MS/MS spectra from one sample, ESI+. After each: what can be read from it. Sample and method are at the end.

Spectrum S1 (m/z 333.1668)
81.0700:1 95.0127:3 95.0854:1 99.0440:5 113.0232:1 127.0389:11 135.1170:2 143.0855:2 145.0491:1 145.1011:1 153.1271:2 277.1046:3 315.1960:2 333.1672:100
Best ion formula, uncertain: C17H26NaO5+. tR 272 s.
Assigned peaks: m/z 333.1672 C17H26NaO5+ precursor; m/z 277.1046 C13H18NaO5+ (loss of C4H8); m/z 153.1271 C10H17O+; m/z 145.1011 C11H13+; m/z 145.0491 C6H9O4+; m/z 143.0855 C11H11+; m/z 135.1170 C10H15+; m/z 127.0389 C6H7O3+; m/z 113.0232 C5H5O3+; m/z 99.0440 C5H7O2+; m/z 95.0854 C7H11+; m/z 95.0127 C5H3O2+; m/z 81.0700 C6H9+

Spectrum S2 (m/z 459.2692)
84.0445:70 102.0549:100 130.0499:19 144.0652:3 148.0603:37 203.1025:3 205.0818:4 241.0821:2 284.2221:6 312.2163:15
[M+H]+ of C22H38N2O8; a weak lead is CCCCCCCCCCCC(=O)NC(CCC(=O)NC(CCC(=O)O)C(=O)O)C(=O)O or something close to it. tR 274 s.
Assigned peaks: m/z 312.2163 C17H30NO4+; m/z 284.2221 C16H30NO3+; m/z 205.0818 C7H13N2O5+; m/z 148.0603 C5H10NO4+; m/z 130.0499 C5H8NO3+; m/z 102.0549 C4H8NO2+; m/z 84.0445 C4H6NO+
Possible structures for C22H38N2O8 [M+H]+ (probability): 0.36 CCCCCCCCCCCC(=O)NC(CCC(=O)NC(CCC(=O)O)C(=O)O)C(=O)O; 0.07 CCCCCCCCCCCC(=O)NC(CCC(=O)O)C(=O)NC(CCC(=O)O)C(=O)O (in silico); 0.05 CCCCCCCCCCCC(=O)NC(CCC(=O)O)C(=O)OC(=O)CCC(N)C(=O)O; 0.05 CCCCCCCCCCCC(=O)NC(CCC(=O)O)C(=O)OC(=O)C(N)CCC(=O)O; 0.47 something else

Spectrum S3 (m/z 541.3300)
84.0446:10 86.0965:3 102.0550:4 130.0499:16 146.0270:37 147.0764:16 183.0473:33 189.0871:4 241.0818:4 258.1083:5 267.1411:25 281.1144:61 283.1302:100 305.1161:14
Fragments with one fitting formula: 147.0764 C5H11N2O3+, 130.0499 C5H8NO3+, 84.0446 C4H6NO+. Formula: undetermined. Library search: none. tR 274 s.

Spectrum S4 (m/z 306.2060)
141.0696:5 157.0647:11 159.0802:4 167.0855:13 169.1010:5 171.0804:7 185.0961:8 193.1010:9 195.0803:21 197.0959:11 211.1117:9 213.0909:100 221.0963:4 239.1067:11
Composition C18H28NO3+; not identified further. This ion alone may not settle the call. Some main peaks are unassigned, so the spectrum may be mixed. tR 277 s.

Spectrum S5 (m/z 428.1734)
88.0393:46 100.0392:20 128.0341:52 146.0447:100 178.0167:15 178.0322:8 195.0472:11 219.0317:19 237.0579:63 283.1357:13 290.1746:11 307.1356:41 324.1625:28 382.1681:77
Best ion formula, uncertain: C20H30NO7S+. tR 278 s.
Assigned peaks: m/z 382.1681 C19H28NO5S+ (loss of CH2O2); m/z 324.1625 C17H26NO3S+; m/z 307.1356 C17H23O3S+; m/z 290.1746 C17H24NO3+; m/z 283.1357 C15H23O3S+; m/z 237.0579 C12H13O3S+; m/z 219.0317 C8H11O5S+; m/z 195.0472 C10H11O2S+; m/z 178.0322 C9H8NOS+; m/z 178.0167 C5H8NO4S+; m/z 146.0447 C5H8NO4+; m/z 128.0341 C5H6NO3+; m/z 100.0392 C4H6NO2+; m/z 88.0393 C3H6NO2+

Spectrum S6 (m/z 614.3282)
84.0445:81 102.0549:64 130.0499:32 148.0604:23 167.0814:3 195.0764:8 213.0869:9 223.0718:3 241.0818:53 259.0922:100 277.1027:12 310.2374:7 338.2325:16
Fragments with one fitting formula: 130.0499 C5H8NO3+, 102.0549 C4H8NO2+, 84.0445 C4H6NO+. Commonly read as 84.0445 (glutamate or glutamine fragment), though other structures fit. Formula: undetermined. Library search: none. tR 278 s.

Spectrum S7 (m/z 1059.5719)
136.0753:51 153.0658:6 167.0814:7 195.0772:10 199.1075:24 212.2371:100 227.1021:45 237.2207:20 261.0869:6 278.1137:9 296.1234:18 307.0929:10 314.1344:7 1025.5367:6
Best ion formula, uncertain: C50H79N10O15+. Class: Peptidomimetics. tR 279 s.
Assigned peaks: m/z 296.1234 C13H18N3O5+; m/z 237.2207 C16H29O+; m/z 227.1021 C10H15N2O4+; m/z 212.2371 C14H30N+; m/z 199.1075 C9H15N2O3+; m/z 195.0772 C9H11N2O3+; m/z 167.0814 C8H11N2O2+; m/z 153.0658 C7H9N2O2+; m/z 136.0753 C8H10NO+

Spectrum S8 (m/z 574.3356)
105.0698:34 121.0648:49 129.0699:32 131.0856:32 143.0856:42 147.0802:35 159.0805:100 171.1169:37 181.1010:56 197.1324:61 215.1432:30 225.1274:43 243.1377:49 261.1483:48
C32H48NO8+; most likely C32H44O8 as [M+NH4]+. No structure assigned. tR 280 s.
Assigned peaks: m/z 261.1483 C16H21O3+; m/z 243.1377 C16H19O2+; m/z 225.1274 C16H17O+; m/z 215.1432 C15H19O+; m/z 197.1324 C15H17+; m/z 181.1010 C14H13+; m/z 171.1169 C13H15+; m/z 159.0805 C11H11O+; m/z 147.0802 C10H11O+; m/z 143.0856 C11H11+; m/z 131.0856 C10H11+; m/z 129.0699 C10H9+; m/z 121.0648 C8H9O+; m/z 105.0698 C8H9+

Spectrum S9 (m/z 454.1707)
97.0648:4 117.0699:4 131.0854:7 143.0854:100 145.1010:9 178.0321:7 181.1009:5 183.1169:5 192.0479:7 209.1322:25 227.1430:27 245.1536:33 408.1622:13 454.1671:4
Best ion formula, uncertain: C21H28NO10+. tR 280 s.
Assigned peaks: m/z 454.1671 C21H28NO10+ precursor; m/z 245.1536 C16H21O2+; m/z 227.1430 C16H19O+; m/z 209.1322 C16H17+; m/z 183.1169 C14H15+; m/z 181.1009 C14H13+; m/z 145.1010 C11H13+; m/z 143.0854 C11H11+; m/z 131.0854 C10H11+; m/z 117.0699 C9H9+; m/z 97.0648 C6H9O+

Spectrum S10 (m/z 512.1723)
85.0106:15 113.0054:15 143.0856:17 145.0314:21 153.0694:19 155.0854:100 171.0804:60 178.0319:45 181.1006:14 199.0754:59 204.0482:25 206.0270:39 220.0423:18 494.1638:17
Formula candidates: C27H30NO7S+, score 0.56. If right, neutral C27H29NO7S, [M+H]+. If C27H30NO7S+: fragments: 494.1638 C27H28NO6S+, 220.0423 C11H10NO2S+, 206.0270 C10H8NO2S+, 204.0482 C11H10NOS+, 199.0754 C13H11O2+, 181.1006 C14H13+, 178.0319 C9H8NOS+, 171.0804 C12H11O+, 155.0854 C12H11+, 153.0694 C12H9+, 145.0314 C6H9O2S+, 143.0856 C11H11+, 113.0054 C5H5OS+, 85.0106 C4H5S+. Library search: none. tR 280 s.

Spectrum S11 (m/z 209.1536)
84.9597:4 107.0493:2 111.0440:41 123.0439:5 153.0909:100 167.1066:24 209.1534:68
Likely 2-Butyl-5-propylresorcinol, CCCCc1c(O)cc(CCC)cc1O (C13H20O2, [M+H]+). tR 281 s.
Assigned peaks: m/z 209.1534 C13H21O2+ precursor; m/z 167.1066 C10H15O2+ (loss of C3H6); m/z 153.0909 C9H13O2+ (loss of C4H8); m/z 123.0439 C7H7O2+ (loss of C6H14); m/z 111.0440 C6H7O2+ (loss of C7H14)
Possible structures for C13H20O2 [M+H]+ (probability): 0.71 2-Butyl-5-propylresorcinol, CCCCc1c(O)cc(CCC)cc1O; 0.29 something else

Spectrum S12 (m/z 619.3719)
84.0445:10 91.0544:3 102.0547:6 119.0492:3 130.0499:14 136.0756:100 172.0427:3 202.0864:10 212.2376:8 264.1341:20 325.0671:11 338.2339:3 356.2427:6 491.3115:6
Best ion formula, uncertain: C32H51N4O8+. tR 282 s.
Assigned peaks: m/z 491.3115 C27H43N2O6+; m/z 356.2427 C19H34NO5+; m/z 325.0671 C13H13N2O8+; m/z 264.1341 C13H18N3O3+; m/z 212.2376 C14H30N+; m/z 202.0864 C12H12NO2+; m/z 136.0756 C8H10NO+; m/z 130.0499 C5H8NO3+; m/z 102.0547 C4H8NO2+; m/z 84.0445 C4H6NO+

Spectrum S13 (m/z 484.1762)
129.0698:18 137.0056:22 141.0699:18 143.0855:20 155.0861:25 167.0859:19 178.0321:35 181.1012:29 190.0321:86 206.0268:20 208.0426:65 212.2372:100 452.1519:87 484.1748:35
Fragments with one fitting formula: 155.0861 C12H11+, 143.0855 C11H11+, 141.0699 C11H9+, 129.0698 C10H9+. Formula candidates: C26H30NO6S+, score 0.16. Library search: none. tR 282 s.

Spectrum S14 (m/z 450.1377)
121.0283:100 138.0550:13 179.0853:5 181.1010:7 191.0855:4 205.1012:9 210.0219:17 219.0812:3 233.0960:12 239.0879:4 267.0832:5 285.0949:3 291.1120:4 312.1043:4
Fragments with one fitting formula: 138.0550 C7H8NO2+. Formula candidates: C25H24NO5S+, score 0.33; C19H25NNaO10+, score 0.10. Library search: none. tR 284 s.

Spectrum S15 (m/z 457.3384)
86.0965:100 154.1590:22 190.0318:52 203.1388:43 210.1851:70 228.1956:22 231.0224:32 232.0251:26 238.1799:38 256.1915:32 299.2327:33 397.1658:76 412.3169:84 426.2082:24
Best ion formula, uncertain: C23H45N4O5+. tR 284 s.
Assigned peaks: m/z 412.3169 C22H42N3O4+ (loss of CH3NO); m/z 299.2327 C16H31N2O3+; m/z 256.1915 C14H26NO3+; m/z 238.1799 C14H24NO2+; m/z 228.1956 C13H26NO2+; m/z 210.1851 C13H24NO+; m/z 203.1388 C9H19N2O3+; m/z 154.1590 C10H20N+; m/z 86.0965 C5H12N+
Possible structures for C23H41N3O5 [M+NH4]+ (probability): 0.16 Beauveriolide VI, CCCCC(C)C1CC(=O)NC(C(C)C)C(=O)NC(C)C(=O)NC(CC(C)C)C(=O)O1; 0.09 Beauveriolide V, CCCCC(C)C1CC(=O)NC(C(C)C)C(=O)NC(C)C(=O)NC(C(C)CC)C(=O)O1; 0.75 something else

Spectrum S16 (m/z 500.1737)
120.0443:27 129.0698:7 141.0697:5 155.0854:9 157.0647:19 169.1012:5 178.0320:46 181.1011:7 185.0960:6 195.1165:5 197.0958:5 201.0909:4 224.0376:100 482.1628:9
Formula candidates: C20H31NNaO12+, score 0.60; C26H30NO7S+, score 0.39. If right, neutral C20H31NO12, [M+Na]+. If C20H31NNaO12+: fragments: 482.1628 C20H29NNaO11+, 224.0376 C4H11NNaO8+, 201.0909 C13H13O2+, 197.0958 C14H13O+, 195.1165 C15H15+, 185.0960 C13H13O+, 181.1011 C14H13+, 178.0320 C3H9NNaO6+, 169.1012 C13H13+, 157.0647 C11H9O+, 155.0854 C12H11+, 141.0697 C11H9+, 129.0698 C10H9+, 120.0443 C7H6NO+. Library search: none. tR 284 s.

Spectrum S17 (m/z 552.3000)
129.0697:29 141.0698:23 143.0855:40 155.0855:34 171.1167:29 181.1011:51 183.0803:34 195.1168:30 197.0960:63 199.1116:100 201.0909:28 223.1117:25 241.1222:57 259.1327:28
Formula candidates: C25H46NO12+, score 0.74. If right, neutral C25H42O12, [M+NH4]+. If C25H46NO12+: main product ions: 259.1327 C16H19O3+, 241.1222 C16H17O2+, 223.1117 C16H15O+, 201.0909 C13H13O2+, 199.1116 C14H15O+, 197.0960 C14H13O+, 195.1168 C15H15+, 183.0803 C13H11O+, 181.1011 C14H13+, 171.1167 C13H15+, 155.0855 C12H11+, 143.0855 C11H11+, 141.0698 C11H9+, 129.0697 C10H9+. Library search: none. tR 285 s.

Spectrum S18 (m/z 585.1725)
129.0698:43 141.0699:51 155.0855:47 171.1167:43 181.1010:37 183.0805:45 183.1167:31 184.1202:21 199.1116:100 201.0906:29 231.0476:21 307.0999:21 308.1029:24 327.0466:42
Fragments with one fitting formula: 171.1167 C13H15+, 155.0855 C12H11+, 141.0699 C11H9+, 129.0698 C10H9+. Formula: undetermined. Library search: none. tR 285 s.

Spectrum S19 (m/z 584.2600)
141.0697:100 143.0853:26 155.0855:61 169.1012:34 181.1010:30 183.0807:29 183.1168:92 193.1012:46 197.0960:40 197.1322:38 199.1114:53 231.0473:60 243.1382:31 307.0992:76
Fragments with one fitting formula: 169.1012 C13H13+, 155.0855 C12H11+, 143.0853 C11H11+, 141.0697 C11H9+. Formula: undetermined. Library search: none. tR 286 s.

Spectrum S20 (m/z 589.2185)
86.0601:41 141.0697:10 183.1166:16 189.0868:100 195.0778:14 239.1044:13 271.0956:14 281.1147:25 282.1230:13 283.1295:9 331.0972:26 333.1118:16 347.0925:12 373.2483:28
Fragments with one fitting formula: 141.0697 C11H9+, 86.0601 C4H8NO+. Formula: undetermined. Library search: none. tR 287 s.

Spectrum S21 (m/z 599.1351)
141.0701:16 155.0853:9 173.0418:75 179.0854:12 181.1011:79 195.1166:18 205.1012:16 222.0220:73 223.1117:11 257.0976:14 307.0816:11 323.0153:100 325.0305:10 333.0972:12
Fragments with one fitting formula: 155.0853 C12H11+, 141.0701 C11H9+. Formula: undetermined. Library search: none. tR 287 s.

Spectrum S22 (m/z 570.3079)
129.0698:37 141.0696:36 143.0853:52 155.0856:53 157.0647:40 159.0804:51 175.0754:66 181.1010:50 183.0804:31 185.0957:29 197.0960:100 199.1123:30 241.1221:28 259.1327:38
C32H44NO8+; most likely C32H40O8 as [M+NH4]+. No structure assigned. tR 287 s.
Assigned peaks: m/z 259.1327 C16H19O3+; m/z 241.1221 C16H17O2+; m/z 199.1123 C14H15O+; m/z 197.0960 C14H13O+; m/z 185.0957 C13H13O+; m/z 183.0804 C13H11O+; m/z 181.1010 C14H13+; m/z 175.0754 C11H11O2+; m/z 159.0804 C11H11O+; m/z 157.0647 C11H9O+; m/z 155.0856 C12H11+; m/z 143.0853 C11H11+; m/z 141.0696 C11H9+; m/z 129.0698 C10H9+

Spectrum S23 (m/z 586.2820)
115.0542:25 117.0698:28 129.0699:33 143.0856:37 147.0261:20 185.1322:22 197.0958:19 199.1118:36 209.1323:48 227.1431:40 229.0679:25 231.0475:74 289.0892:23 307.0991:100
Fragments with one fitting formula: 143.0856 C11H11+, 129.0699 C10H9+, 117.0698 C9H9+, 115.0542 C9H7+. Formula candidates: C32H44NO7S+, score 0.39. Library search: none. tR 288 s.

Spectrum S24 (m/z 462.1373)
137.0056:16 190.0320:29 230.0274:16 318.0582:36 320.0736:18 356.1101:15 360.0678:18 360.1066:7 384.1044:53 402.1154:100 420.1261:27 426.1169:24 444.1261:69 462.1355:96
Precursor loses H2O to 444.1261, 2 H2O to 426.1169, C2H2O to 420.1261, C2H4O2 to 402.1154. Formula candidates: C26H24NO5S+, score 0.59; C20H25NNaO10+, score 0.34. If C26H24NO5S+: fragment formulas: 444.1261 C26H22NO4S+, 426.1169 C26H20NO3S+, 420.1261 C24H22NO4S+, 402.1154 C24H20NO3S+, 384.1044 C24H18NO2S+, 360.1066 C22H18NO2S+, 360.0678 C21H14NO3S+, 356.1101 C23H18NOS+, 320.0736 C19H14NO2S+, 318.0582 C19H12NO2S+, 230.0274 C12H8NO2S+, 190.0320 C10H8NOS+, 137.0056 C7H5OS+. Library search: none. tR 290 s.

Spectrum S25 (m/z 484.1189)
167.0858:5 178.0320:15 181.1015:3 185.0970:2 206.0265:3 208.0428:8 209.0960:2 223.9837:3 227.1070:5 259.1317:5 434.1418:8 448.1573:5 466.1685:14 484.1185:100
Formula: undetermined. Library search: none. tR 290 s.

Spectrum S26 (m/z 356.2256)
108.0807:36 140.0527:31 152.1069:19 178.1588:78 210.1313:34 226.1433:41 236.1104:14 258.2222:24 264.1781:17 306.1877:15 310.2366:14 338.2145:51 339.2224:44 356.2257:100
C19H34NO3S+; most likely C19H33NO3S as [M+H]+. No structure assigned. tR 292 s.
Assigned peaks: m/z 356.2257 C19H34NO3S+ precursor; m/z 339.2224 C19H33NO2S+•; m/z 338.2145 C19H32NO2S+ (loss of H2O); m/z 310.2366 C18H32NO3+ (loss of CH2S); m/z 306.1877 C18H28NOS+ (loss of CH6O2); m/z 264.1781 C16H26NS+ (loss of C3H8O3); m/z 258.2222 C18H28N+ (loss of CH6O3S); m/z 226.1433 C12H20NO3+; m/z 210.1313 C12H20NS+; m/z 178.1588 C12H20N+; m/z 152.1069 C9H14NO+; m/z 140.0527 C7H10NS+; m/z 108.0807 C7H10N+

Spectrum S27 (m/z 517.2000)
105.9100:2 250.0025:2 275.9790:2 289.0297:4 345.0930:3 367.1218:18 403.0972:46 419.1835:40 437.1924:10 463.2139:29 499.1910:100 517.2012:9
Precursor loses H2O to 499.1910. Formula candidates: C26H31ClFN4O4+, score 0.13. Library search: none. tR 292 s.

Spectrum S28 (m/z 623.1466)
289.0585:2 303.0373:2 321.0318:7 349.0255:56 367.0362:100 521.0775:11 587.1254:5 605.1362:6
Formula candidates: C28H28N2NaO13+, score 0.17. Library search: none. tR 292 s.

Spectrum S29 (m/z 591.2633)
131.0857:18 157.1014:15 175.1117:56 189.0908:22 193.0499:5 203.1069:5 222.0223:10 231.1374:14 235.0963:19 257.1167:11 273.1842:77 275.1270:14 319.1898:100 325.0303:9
Fragments with one fitting formula: 157.1014 C12H13+, 131.0857 C10H11+. Formula: undetermined. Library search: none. tR 301 s.

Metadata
Sample origin: Pseudomonas
MS platform: Q Exactive
Fraction: 9
Data set: Fractions Pseudomonas
MassIVE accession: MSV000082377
